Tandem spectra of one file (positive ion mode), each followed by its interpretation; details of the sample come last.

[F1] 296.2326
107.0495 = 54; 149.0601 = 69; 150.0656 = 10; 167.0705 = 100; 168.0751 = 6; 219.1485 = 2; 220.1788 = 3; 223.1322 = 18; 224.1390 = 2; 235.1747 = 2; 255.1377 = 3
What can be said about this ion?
Ranked ion formulas (unconfirmed): C16H30N3O2+, score 0.32. Observed at 162 s.

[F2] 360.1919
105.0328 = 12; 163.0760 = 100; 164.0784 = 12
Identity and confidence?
Ranked ion formulas (unconfirmed): C19H26N3O4+, score 0.35. Observed at 257 s.

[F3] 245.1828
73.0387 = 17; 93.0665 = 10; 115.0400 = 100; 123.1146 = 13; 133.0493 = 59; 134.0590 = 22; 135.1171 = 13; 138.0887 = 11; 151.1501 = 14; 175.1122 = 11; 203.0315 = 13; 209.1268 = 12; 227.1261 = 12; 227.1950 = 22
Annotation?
Small ions: 73.0387 C2H5N2O+. Observed at 229 s.

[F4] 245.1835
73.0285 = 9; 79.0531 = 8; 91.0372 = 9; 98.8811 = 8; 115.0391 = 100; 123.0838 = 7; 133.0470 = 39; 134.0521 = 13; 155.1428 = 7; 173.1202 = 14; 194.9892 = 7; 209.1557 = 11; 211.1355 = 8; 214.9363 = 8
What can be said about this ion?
Small ions: 91.0372 C3H7O3+, 73.0285 C3H5O2+. Observed at 237 s.

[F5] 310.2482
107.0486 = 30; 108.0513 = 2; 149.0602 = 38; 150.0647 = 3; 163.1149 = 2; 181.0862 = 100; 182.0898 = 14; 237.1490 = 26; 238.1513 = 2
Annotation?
Ranked ion formulas (unconfirmed): C17H32N3O2+, score 0.57. If right, neutral C17H31N3O2, [M+H]+. Assuming C17H32N3O2+: fragments: 149.0602 C9H9O2+, 107.0486 C7H7O+. Observed at 320 s.

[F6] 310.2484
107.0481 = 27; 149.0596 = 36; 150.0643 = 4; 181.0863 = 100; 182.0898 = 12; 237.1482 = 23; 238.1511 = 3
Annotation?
Ranked ion formulas (unconfirmed): C17H32N3O2+, score 0.57. If right, neutral C17H31N3O2, [M+H]+. Assuming C17H32N3O2+: assigned ions: 149.0596 C9H9O2+, 107.0481 C7H7O+. Observed at 323 s.

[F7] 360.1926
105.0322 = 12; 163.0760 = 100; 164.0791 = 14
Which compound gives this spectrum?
Ranked ion formulas (unconfirmed): C19H26N3O4+, score 0.16. Observed at 255 s.

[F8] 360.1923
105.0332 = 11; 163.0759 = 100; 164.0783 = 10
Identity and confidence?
Ranked ion formulas (unconfirmed): C19H26N3O4+, score 0.29. Observed at 266 s.

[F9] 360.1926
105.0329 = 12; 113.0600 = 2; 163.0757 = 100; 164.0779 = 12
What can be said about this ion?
Ranked ion formulas (unconfirmed): C19H26N3O4+, score 0.37. Observed at 271 s.

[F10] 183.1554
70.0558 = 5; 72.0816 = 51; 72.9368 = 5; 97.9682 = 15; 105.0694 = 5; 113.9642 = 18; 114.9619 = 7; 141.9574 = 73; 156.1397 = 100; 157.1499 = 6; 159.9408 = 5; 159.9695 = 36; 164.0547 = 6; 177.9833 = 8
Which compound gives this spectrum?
No annotation. Observed at 194 s.

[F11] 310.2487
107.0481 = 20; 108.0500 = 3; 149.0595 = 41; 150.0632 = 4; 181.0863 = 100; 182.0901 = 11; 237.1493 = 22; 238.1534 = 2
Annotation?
Ranked ion formulas (unconfirmed): C17H32N3O2+, score 0.59. If right, neutral C17H31N3O2, [M+H]+. Assuming C17H32N3O2+: fragment formulas: 149.0595 C9H9O2+, 107.0481 C7H7O+. Observed at 320 s.

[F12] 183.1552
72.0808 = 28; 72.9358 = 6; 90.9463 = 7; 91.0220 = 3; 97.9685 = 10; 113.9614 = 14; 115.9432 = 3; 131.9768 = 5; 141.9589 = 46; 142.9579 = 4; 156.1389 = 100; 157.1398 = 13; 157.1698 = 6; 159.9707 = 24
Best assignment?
Not annotated. Observed at 172 s.

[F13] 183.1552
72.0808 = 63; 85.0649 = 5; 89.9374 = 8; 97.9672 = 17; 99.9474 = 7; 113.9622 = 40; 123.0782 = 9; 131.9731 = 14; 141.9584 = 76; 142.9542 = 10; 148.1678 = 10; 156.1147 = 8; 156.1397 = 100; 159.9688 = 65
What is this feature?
Not annotated. Observed at 188 s.

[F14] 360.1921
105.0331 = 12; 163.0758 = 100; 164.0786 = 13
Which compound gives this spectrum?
Ranked ion formulas (unconfirmed): C19H26N3O4+, score 0.30. Observed at 258 s.

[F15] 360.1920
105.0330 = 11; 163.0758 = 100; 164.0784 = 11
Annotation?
Ranked ion formulas (unconfirmed): C19H26N3O4+, score 0.38. Observed at 254 s.

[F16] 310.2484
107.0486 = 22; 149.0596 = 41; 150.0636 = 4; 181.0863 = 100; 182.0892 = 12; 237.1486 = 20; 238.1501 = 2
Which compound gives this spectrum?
Ranked ion formulas (unconfirmed): C17H32N3O2+, score 0.57. If right, neutral C17H31N3O2, [M+H]+. Assuming C17H32N3O2+: fragments: 149.0596 C9H9O2+, 107.0486 C7H7O+. Observed at 324 s.

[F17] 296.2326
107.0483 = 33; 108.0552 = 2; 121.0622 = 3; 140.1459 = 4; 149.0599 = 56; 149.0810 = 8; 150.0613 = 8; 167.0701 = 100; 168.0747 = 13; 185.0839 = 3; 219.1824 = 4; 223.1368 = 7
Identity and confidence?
Ranked ion formulas (unconfirmed): C16H30N3O2+, score 0.36. Observed at 166 s.

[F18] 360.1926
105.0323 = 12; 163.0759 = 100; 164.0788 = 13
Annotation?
Ranked ion formulas (unconfirmed): C19H26N3O4+, score 0.32. Observed at 258 s.

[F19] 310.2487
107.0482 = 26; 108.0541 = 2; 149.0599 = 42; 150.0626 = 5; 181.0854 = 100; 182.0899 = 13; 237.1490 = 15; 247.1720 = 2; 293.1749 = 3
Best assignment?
Ranked ion formulas (unconfirmed): C17H32N3O2+, score 0.60. If right, neutral C17H31N3O2, [M+H]+. Assuming C17H32N3O2+: fragment formulas: 149.0599 C9H9O2+, 107.0482 C7H7O+. Observed at 318 s.

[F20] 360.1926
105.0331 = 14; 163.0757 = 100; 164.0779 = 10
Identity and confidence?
Ranked ion formulas (unconfirmed): C19H26N3O4+, score 0.36. Observed at 259 s.

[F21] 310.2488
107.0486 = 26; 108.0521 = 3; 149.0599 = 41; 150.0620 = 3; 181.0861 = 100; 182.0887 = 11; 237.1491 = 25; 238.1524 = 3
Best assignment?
Ranked ion formulas (unconfirmed): C17H32N3O2+, score 0.55. If right, neutral C17H31N3O2, [M+H]+. Assuming C17H32N3O2+: main product ions: 149.0599 C9H9O2+, 107.0486 C7H7O+. Observed at 322 s.

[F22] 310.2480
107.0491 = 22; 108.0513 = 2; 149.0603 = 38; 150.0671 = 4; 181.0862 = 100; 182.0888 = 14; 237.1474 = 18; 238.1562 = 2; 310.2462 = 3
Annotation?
Ranked ion formulas (unconfirmed): C17H32N3O2+, score 0.58. If right, neutral C17H31N3O2, [M+H]+. Assuming C17H32N3O2+: peaks explained: 149.0603 C9H9O2+, 107.0491 C7H7O+. Observed at 318 s.

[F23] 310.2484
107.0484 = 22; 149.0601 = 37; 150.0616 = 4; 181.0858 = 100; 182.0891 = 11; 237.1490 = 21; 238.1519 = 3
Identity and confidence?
Ranked ion formulas (unconfirmed): C17H32N3O2+, score 0.56. If right, neutral C17H31N3O2, [M+H]+. Assuming C17H32N3O2+: main product ions: 149.0601 C9H9O2+, 107.0484 C7H7O+. Observed at 323 s.

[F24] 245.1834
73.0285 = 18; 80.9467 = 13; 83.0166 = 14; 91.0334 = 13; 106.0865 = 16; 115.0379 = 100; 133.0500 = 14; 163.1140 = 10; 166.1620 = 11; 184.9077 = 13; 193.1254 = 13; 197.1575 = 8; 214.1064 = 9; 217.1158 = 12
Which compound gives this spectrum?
Small ions: 106.0865 C4H12NO2+, 73.0285 C3H5O2+. Observed at 229 s.

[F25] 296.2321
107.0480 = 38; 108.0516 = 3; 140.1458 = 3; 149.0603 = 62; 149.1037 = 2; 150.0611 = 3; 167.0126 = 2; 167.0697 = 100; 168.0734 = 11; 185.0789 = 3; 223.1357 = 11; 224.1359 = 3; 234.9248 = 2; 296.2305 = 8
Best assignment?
Ranked ion formulas (unconfirmed): C16H30N3O2+, score 0.24. Observed at 160 s.

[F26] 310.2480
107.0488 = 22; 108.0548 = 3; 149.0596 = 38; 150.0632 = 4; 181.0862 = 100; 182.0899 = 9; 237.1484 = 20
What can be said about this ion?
Ranked ion formulas (unconfirmed): C17H32N3O2+, score 0.59. If right, neutral C17H31N3O2, [M+H]+. Assuming C17H32N3O2+: assigned ions: 149.0596 C9H9O2+, 107.0488 C7H7O+. Observed at 319 s.

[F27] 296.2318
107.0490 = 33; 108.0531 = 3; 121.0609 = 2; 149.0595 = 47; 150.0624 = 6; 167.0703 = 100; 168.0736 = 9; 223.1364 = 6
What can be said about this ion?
Ranked ion formulas (unconfirmed): C16H30N3O2+, score 0.10. Observed at 163 s.

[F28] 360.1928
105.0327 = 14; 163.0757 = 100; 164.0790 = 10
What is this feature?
Ranked ion formulas (unconfirmed): C19H26N3O4+, score 0.14. Observed at 252 s.

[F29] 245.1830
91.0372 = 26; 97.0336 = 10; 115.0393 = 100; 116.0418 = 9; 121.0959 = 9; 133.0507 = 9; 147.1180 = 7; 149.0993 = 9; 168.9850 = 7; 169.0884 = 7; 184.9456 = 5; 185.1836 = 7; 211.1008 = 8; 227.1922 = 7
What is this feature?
Ranked ion formulas (unconfirmed): C12H25N2O3+, score 0.14. Small ions: 91.0372 C3H7O3+. Observed at 240 s.

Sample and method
Source given for the study: eudicotyledons
Acquired on: Maxis II q-TOF
Preparation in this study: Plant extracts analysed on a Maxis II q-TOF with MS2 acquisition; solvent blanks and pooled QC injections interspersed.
Dataset: Various plant parts
Tags: Euphorbia, LC-MS
